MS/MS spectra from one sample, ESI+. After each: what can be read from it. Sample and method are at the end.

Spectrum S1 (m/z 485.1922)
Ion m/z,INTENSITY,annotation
407.159,282,C23H23N2O5+
206.082,526,C11H12NO3+
203.070,728,C12H11O3+
202.086,932,C12H12NO2+
188.070,999,C11H10NO2+
185.060,197,C12H9O2+
174.091,167,C11H12NO+
158.096,631,C11H12N+
156.080,333,C11H10N+
118.065,363,C8H8N+
Best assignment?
[M+H]+ of C25H28N2O8; a weak lead is CC(=O)OC(c1ccccc1)C(NC(=O)C1(N)CCC(O)(c2ccccc2)C1OC(C)=O)C(=O)O or something close to it. Class: Carboxylic acids and derivatives. Confidence 0.52. Eluted at 4.7 min.
Structure candidates for C25H28N2O8 [M+H]+, most likely first: CC(=O)OC(c1ccccc1)C(NC(=O)C1(N)CCC(O)(c2ccccc2)C1OC(C)=O)C(=O)O 38%; something else 62%

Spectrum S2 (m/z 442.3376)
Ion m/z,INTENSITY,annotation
337.283,62,
337.246,67,
233.174,87,C12H25O4+
175.133,235,C9H19O3+
117.091,703,C6H13O2+
101.097,43,C6H13O+
59.050,999,C3H7O+
57.034,85,C3H5O+
What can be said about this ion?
[M+NH4]+ of C21H44O8, probably PPG (7), CC(O)COC(C)COC(C)COC(C)COC(C)COC(C)COC(C)CO. Class: Organooxygen compounds. Confidence 0.85. Eluted at 6.2 min.
Structure candidates for C21H44O8 [M+NH4]+, most likely first: PPG (7), CC(O)COC(C)COC(C)COC(C)COC(C)COC(C)COC(C)CO 85%; CC(O)COCC(C)OCC(C)OCC(C)OCC(C)OCC(C)OCC(C)O 3%; something else 12%

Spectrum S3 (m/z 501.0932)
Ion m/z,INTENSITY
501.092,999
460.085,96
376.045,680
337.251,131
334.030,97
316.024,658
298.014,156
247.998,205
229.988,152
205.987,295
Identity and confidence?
Neutral losses: C8H13NO5 to 298.014. Eluted at 4.9 min.

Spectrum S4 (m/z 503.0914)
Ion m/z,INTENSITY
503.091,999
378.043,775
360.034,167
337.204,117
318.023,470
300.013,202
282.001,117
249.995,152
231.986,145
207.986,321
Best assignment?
Neutral losses: C8H13NO5 to 300.013. Formula candidates: C15H24N2O15P+, score 0.14; C20H20N2NaO12+, score 0.11. Eluted at 5.0 min.

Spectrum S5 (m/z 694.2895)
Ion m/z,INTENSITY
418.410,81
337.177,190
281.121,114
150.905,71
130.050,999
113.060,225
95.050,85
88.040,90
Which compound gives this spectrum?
By mass alone: 130.050 C5H8NO3+, 113.060 C6H9O2+, 95.050 C6H7O+, 88.040 C3H6NO2+. Eluted at 6.1 min.

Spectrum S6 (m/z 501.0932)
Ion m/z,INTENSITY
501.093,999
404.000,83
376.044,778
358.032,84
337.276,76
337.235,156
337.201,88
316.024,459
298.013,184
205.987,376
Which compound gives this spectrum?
Neutral losses: C8H13NO5 to 298.013. Eluted at 4.7 min.

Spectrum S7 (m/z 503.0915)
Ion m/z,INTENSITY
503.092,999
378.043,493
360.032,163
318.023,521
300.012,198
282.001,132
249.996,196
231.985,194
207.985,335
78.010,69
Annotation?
Neutral losses: C8H13NO5 to 300.012. Formula candidates: C15H24N2O15P+, score 0.11; C20H20N2NaO12+, score 0.10. Eluted at 5.0 min.

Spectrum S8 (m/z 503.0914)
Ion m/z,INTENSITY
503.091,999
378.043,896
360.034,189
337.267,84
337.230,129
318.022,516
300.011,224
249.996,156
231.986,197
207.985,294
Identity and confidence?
Neutral losses: C8H13NO5 to 300.011. Formula candidates: C15H24N2O15P+, score 0.12; C20H20N2NaO12+, score 0.10. Eluted at 5.0 min.

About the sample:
Species: Calathea
MS platform: Orbitrap Fusion
Study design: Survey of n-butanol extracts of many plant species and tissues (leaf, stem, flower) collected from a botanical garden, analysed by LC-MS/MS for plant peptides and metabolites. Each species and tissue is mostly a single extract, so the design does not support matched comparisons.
Setting: botanical garden, adult live plants
Material: stem
Project: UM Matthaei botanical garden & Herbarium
